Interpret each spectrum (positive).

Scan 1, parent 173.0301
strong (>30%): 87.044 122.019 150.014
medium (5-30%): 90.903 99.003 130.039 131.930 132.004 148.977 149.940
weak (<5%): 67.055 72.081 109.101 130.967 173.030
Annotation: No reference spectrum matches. Formula: undetermined. RT = 337 s

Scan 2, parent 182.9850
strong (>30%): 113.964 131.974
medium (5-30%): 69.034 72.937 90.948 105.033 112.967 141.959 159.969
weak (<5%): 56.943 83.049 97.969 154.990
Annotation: Likely inorganic or metal-containing ion. RT = 339 s

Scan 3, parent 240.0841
strong (>30%): 87.044 [C4H7O2+] 158.081 [C7H12NO3+ loss of C2H3NaO2] 172.097 [C8H14NO3+ loss of CHNaO2]
medium (5-30%): 240.083 [C9H15NNaO5+ (precursor)]
weak (<5%): 69.070 83.085 86.060 121.102 135.117 173.100 180.062
Annotation: Ion formula probably C9H15NNaO5+. This ion alone may not settle the call. RT = 329 s

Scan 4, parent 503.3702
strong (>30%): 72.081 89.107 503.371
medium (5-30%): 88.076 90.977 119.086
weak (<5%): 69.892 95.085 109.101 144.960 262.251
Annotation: Ion formula probably C29H52NaO5+. This ion alone may not settle the call. RT = 330 s

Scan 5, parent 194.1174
strong (>30%): 135.044 [C8H7O2+ loss of C3H9N] 194.118 [C11H16NO2+ (precursor)]
medium (5-30%): 58.066 [C3H8N+] 95.049 [C6H7O+ loss of C5H9NO] 112.967 167.070
weak (<5%): 71.940 107.049 [C7H7O+ loss of C4H9NO] 109.959 111.968 116.968 129.979 130.977 136.048 149.060 [C9H9O2+ loss of C2H7N]
Annotation: [M]+ of C11H16NO2; best candidate, uncertain: (4-carboxyphenyl)methyl-trimethylazanium, C[N+](C)(C)Cc1ccc(C(=O)O)cc1. RT = 333 s.
Possible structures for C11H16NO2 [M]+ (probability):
(4-carboxyphenyl)methyl-trimethylazanium, C[N+](C)(C)Cc1ccc(C(=O)O)cc1 (56%)
(3-carboxyphenyl)methyl-trimethylazanium, C[N+](C)(C)Cc1cccc(C(=O)O)c1 (6%)
not listed (38%)

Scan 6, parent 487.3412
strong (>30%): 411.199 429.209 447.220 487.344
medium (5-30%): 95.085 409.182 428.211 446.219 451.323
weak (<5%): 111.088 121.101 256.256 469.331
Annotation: Ion formula C30H47O5+; adduct and structure open. A better scan would help confirm this. Much of the strong signal is not assigned to this ion. RT = 339 s

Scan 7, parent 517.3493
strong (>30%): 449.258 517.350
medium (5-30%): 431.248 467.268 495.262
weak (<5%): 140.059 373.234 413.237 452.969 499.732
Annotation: Ion formula probably C29H50NaO6+. A better scan would help confirm this. RT = 340 s

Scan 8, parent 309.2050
strong (>30%): 193.122 [C12H17O2+] 291.194 309.205 [C18H29O4+ (precursor)]
medium (5-30%): 57.070 [C4H9+] 67.055 [C5H7+] 69.070 [C5H9+] 71.086 [C5H11+] 81.070 [C6H9+] 85.065 [C5H9O+] 93.070 [C7H9+] 95.086 [C7H11+] 99.080 [C6H11O+] 107.085 [C8H11+] 109.101 [C8H13+] 133.102 [C10H13+]
weak (<5%): 58.006 83.049 [C5H7O+] 83.086 [C6H11+] 121.101 [C9H13+] 123.043 [C7H7O2+] 147.116 [C11H15+] 198.984 202.150 263.199 292.196 298.196
Annotation: Ion formula probably C18H29O4+. RT = 329 s

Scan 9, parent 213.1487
strong (>30%): 67.055 [C5H7+] 81.070 [C6H9+] 93.070 [C7H9+] 131.930 149.132 [C11H17+ loss of CH2O2 + H2O] 149.940
medium (5-30%): 55.055 [C4H7+] 69.070 [C5H9+] 79.054 [C6H7+] 83.085 [C6H11+] 84.960 85.065 [C5H9O+] 88.076 88.952 91.054 [C7H7+] 95.086 [C7H11+] 97.064 [C6H9O+] 107.085 [C8H11+] 111.080 [C7H11O+] 121.101 [C9H13+ loss of C3H8O3] 135.117 [C10H15+ loss of C2H6O3] 148.943 159.117 [C12H15+ loss of 3 H2O] 195.137 [C12H19O2+ loss of H2O]
weak (<5%): 57.070 [C4H9+] 150.014 169.108 172.956
Annotation: Ion formula C12H21O3+; adduct and structure open. May be an in-source fragment. RT = 337 s

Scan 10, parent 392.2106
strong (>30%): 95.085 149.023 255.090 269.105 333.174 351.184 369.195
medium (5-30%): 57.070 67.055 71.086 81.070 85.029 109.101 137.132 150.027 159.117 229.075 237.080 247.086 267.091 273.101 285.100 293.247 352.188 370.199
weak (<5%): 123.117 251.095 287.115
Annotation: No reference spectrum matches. Formula: undetermined. By mass alone: 159.117 C12H15+, 137.132 C10H17+, 109.101 C8H13+, 95.085 C7H11+, 85.029 C4H5O2+, 81.070 C6H9+, 71.086 C5H11+, 67.055 C5H7+, 57.070 C4H9+. RT = 337 s

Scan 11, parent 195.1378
strong (>30%): 67.055 [C5H7+] 81.070 [C6H9+] 93.070 [C7H9+] 113.964 131.974 135.044
medium (5-30%): 58.066 69.070 [C5H9+] 72.937 79.054 [C6H7+] 81.034 [C5H5O+] 83.049 [C5H7O+] 83.086 [C6H11+] 91.054 [C7H7+] 95.049 [C6H7O+] 95.086 [C7H11+] 107.086 [C8H11+ loss of C4H8O2] 112.967 117.070 [C9H9+ loss of C3H10O2] 121.101 [C9H13+ loss of C3H6O2] 131.086 [C10H11+ loss of C2H8O2] 133.101 [C10H13+ loss of C2H6O2] 135.117 [C10H15+ loss of C2H4O2] 136.048 149.133 [C11H17+ loss of CH2O2] 159.117 [C12H15+ loss of 2 H2O] 177.127 [C12H17O+ loss of H2O] 195.138 [C12H19O2+ (precursor)]
Annotation: Ion formula C12H19O2+; adduct and structure open. RT = 342 s

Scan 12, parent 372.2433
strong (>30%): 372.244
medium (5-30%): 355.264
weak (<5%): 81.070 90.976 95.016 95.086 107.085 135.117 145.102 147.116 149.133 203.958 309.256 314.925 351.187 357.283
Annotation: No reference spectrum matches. Formula: undetermined. By mass alone: 149.133 C11H17+, 147.116 C11H15+, 145.102 C11H13+, 135.117 C10H15+, 107.085 C8H11+, 95.086 C7H11+, 81.070 C6H9+. RT = 341 s

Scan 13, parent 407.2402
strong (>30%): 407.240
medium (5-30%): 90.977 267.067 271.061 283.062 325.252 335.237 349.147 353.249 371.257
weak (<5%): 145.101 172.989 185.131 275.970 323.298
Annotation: Ion formula probably C21H36NaO6+. A better scan would help confirm this. RT = 337 s

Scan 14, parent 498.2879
strong (>30%): 165.091 [C10H13O2+]
medium (5-30%): 126.022 [C2H8NO3S+] 166.095 346.204 [C17H32NO4S+]
weak (<5%): 89.060 95.085 149.096 257.752 412.155
Annotation: C26H44NO6S+; most likely C26H43NO6S as [M+H]+. No structure assigned. Class: Prenol lipids. RT = 330 s.
Possible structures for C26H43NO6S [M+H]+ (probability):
Cc1c(C)c2c(c(C)c1O)CCC(C)(CCCC(C)CCCC(C)C(=O)NCCS(=O)(=O)O)O2 (in silico) (16%)
not listed (84%)

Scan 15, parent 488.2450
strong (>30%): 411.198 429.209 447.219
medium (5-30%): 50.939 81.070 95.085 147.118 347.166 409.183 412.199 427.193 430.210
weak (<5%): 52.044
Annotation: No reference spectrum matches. Formula: undetermined. By mass alone: 95.085 C7H11+, 81.070 C6H9+. RT = 341 s

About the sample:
Organism: Mus musculus
Instrument: Q Exactive
Study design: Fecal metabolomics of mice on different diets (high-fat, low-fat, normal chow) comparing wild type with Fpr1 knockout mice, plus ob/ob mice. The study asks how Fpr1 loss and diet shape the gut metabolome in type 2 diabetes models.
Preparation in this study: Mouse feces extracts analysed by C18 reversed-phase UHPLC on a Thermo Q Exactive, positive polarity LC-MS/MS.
Genotype: wild type
Medium: high-fat diet
Material: feces
Title: SEED - Fpr1
